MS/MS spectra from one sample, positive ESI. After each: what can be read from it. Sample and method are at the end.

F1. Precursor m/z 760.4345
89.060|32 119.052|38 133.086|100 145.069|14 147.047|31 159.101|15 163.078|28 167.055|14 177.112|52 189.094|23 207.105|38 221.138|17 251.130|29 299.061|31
Fragments with one fitting formula: 89.060 C4H9O2+. Commonly read as 89.060 (polyethylene glycol unit), though other structures fit. No confident formula. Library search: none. Retention 6.9 min.

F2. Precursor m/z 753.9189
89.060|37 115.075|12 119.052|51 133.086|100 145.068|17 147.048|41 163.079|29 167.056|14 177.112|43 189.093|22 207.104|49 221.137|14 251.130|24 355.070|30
Fragments with one fitting formula: 89.060 C4H9O2+. Commonly read as 89.060 (polyethylene glycol unit), though other structures fit. No confident formula. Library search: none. Retention 7.5 min.

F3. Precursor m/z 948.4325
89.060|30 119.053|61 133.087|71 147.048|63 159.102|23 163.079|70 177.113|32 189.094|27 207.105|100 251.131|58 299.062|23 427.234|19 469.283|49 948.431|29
Fragments with one fitting formula: 89.060 C4H9O2+. Commonly read as 89.060 (polyethylene glycol unit), though other structures fit. No confident formula. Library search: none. Retention 7.9 min.

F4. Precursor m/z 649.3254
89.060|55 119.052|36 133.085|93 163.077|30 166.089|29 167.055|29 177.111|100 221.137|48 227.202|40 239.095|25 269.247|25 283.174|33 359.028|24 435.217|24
Fragments with one fitting formula: 89.060 C4H9O2+. Commonly read as 89.060 (polyethylene glycol unit), though other structures fit. No confident formula. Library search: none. Retention 8.4 min.

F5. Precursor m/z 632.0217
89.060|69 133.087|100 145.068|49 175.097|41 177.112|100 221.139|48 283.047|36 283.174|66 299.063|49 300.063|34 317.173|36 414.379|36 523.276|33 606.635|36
Fragments with one fitting formula: 89.060 C4H9O2+. Commonly read as 89.060 (polyethylene glycol unit), though other structures fit. No confident formula. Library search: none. Retention 6.8 min.

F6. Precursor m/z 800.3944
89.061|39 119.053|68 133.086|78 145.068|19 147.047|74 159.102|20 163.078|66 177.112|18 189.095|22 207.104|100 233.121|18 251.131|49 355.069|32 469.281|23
Fragments with one fitting formula: 89.061 C4H9O2+. Commonly read as 89.061 (polyethylene glycol unit), though other structures fit. No confident formula. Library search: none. Retention 6.7 min.

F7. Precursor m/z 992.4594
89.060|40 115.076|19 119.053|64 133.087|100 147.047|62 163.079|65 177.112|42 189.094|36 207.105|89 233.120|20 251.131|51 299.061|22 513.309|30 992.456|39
Fragments with one fitting formula: 115.076 C6H11O2+, 89.060 C4H9O2+. Commonly read as 89.060 (polyethylene glycol unit), though other structures fit. No confident formula. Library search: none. Retention 7.8 min.

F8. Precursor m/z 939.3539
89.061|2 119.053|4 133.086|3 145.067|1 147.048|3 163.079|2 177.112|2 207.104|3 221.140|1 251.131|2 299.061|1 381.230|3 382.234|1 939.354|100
Fragments with one fitting formula: 89.061 C4H9O2+. Commonly read as 89.061 (polyethylene glycol unit), though other structures fit. No confident formula. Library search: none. Retention 8.4 min.

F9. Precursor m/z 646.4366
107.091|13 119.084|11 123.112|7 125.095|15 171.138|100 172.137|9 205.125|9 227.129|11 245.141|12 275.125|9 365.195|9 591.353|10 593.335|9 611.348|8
No confident formula. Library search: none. Retention 5.0 min.

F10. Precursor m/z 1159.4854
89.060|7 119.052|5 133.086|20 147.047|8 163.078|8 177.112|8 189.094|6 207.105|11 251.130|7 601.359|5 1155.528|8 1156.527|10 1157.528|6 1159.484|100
Fragments with one fitting formula: 89.060 C4H9O2+. Commonly read as 89.060 (polyethylene glycol unit), though other structures fit. No confident formula. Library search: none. Retention 8.3 min.

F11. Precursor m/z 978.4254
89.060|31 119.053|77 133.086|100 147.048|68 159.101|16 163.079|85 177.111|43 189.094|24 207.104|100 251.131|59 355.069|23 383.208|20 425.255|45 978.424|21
Fragments with one fitting formula: 89.060 C4H9O2+. Commonly read as 89.060 (polyethylene glycol unit), though other structures fit. No confident formula. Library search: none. Retention 8.4 min.

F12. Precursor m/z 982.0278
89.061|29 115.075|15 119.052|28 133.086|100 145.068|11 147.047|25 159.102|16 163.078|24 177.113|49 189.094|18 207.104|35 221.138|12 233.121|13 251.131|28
Fragments with one fitting formula: 159.102 C8H15O3+, 89.061 C4H9O2+. Commonly read as 89.061 (polyethylene glycol unit), though other structures fit. No confident formula. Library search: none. Retention 8.4 min.

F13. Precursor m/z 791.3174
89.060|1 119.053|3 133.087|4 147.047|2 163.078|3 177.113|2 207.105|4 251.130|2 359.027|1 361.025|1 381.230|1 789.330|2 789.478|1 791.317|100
Fragments with one fitting formula: 89.060 C4H9O2+. Commonly read as 89.060 (polyethylene glycol unit), though other structures fit. No confident formula. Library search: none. Retention 7.3 min.

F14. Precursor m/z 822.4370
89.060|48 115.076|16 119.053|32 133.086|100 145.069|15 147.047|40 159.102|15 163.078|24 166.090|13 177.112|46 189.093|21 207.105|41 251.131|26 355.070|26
Fragments with one fitting formula: 115.076 C6H11O2+, 89.060 C4H9O2+. Commonly read as 89.060 (polyethylene glycol unit), though other structures fit. No confident formula. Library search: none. Retention 7.5 min.

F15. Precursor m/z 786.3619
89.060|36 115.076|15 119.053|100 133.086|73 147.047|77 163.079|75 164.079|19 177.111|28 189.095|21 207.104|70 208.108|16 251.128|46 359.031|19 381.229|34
Fragments with one fitting formula: 115.076 C6H11O2+, 89.060 C4H9O2+. Commonly read as 89.060 (polyethylene glycol unit), though other structures fit. No confident formula. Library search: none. Retention 7.3 min.

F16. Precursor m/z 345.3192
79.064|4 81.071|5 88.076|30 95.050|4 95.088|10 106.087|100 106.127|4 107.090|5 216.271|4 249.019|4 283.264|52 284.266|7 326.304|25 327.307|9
Fragments with one fitting formula: 106.087 C4H12NO2+, 88.076 C4H10NO+, 81.071 C6H9+. No confident formula. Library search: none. Retention 6.6 min.

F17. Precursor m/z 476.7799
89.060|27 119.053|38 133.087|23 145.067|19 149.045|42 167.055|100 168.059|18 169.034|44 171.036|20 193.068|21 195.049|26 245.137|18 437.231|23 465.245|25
Fragments with one fitting formula: 89.060 C4H9O2+. Commonly read as 89.060 (polyethylene glycol unit), though other structures fit. No confident formula. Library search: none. Retention 5.2 min.

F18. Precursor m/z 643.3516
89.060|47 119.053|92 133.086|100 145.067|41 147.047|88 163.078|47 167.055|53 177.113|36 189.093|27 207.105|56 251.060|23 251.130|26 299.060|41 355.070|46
Fragments with one fitting formula: 89.060 C4H9O2+. Commonly read as 89.060 (polyethylene glycol unit), though other structures fit. No confident formula. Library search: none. Retention 7.6 min.

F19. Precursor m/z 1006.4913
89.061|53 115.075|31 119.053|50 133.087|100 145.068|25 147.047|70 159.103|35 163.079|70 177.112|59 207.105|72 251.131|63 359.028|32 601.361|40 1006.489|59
No confident formula. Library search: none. Retention 7.3 min.

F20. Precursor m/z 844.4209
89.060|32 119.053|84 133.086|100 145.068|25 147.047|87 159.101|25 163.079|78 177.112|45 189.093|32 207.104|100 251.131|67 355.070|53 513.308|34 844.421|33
Fragments with one fitting formula: 89.060 C4H9O2+. Commonly read as 89.060 (polyethylene glycol unit), though other structures fit. No confident formula. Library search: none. Retention 6.7 min.

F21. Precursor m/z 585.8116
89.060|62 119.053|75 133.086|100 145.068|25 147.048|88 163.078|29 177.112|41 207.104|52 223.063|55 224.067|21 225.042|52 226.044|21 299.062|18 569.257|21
Fragments with one fitting formula: 89.060 C4H9O2+. Commonly read as 89.060 (polyethylene glycol unit), though other structures fit. No confident formula. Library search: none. Retention 6.4 min.

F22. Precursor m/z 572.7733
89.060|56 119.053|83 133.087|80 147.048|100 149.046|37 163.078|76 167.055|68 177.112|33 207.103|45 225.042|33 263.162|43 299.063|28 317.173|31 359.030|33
Fragments with one fitting formula: 89.060 C4H9O2+. Commonly read as 89.060 (polyethylene glycol unit), though other structures fit. No confident formula. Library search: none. Retention 8.3 min.

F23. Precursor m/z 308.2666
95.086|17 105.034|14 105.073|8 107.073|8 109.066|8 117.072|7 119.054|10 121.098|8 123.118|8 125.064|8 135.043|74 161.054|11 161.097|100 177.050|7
Fragments with one fitting formula: 95.086 C7H11+. No confident formula. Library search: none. Retention 7.0 min.

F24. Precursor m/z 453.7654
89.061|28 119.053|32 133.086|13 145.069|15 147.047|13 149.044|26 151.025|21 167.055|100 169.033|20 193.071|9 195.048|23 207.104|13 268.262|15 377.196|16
Fragments with one fitting formula: 89.061 C4H9O2+. Commonly read as 89.061 (polyethylene glycol unit), though other structures fit. No confident formula. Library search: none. Retention 5.2 min.

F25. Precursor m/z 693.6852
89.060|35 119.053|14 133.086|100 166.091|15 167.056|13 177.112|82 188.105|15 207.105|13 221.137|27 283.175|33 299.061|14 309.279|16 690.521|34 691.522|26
Fragments with one fitting formula: 89.060 C4H9O2+. Commonly read as 89.060 (polyethylene glycol unit), though other structures fit. No confident formula. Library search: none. Retention 8.4 min.

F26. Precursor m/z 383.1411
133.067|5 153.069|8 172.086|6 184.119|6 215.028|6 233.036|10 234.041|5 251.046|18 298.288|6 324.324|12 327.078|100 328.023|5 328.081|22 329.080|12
Losses from the precursor: C4H8 to 327.078. Fragments with one fitting formula: 172.086 C10H10N3+. No confident formula. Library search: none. Retention 6.8 min.

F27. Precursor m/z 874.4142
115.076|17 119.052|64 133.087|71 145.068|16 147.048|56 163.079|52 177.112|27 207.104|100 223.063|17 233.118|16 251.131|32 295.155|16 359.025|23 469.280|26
Fragments with one fitting formula: 115.076 C6H11O2+. No confident formula. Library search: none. Retention 7.3 min.

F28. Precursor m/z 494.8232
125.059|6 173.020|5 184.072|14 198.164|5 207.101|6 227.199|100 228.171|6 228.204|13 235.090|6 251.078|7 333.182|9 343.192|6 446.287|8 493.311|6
No confident formula. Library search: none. Retention 6.2 min.

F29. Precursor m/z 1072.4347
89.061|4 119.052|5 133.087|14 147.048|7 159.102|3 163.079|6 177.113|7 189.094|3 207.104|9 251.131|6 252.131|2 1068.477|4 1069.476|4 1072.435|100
Fragments with one fitting formula: 159.102 C8H15O3+. No confident formula. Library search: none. Retention 8.3 min.

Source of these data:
Sample origin: Homo sapiens
Instrument: maXis
Preparation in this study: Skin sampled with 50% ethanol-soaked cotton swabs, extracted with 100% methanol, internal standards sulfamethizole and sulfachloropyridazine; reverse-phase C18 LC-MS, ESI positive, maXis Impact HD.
Sample: method: reverse phase C18, ESI positive, maXis Impact HD; clinical group: transplant recipients, chronic illness; extract: methanol 100%; material: hand skin swab; side: Left; treatment: immunosuppressant therapy after organ transplant; time: clinic visit
Title: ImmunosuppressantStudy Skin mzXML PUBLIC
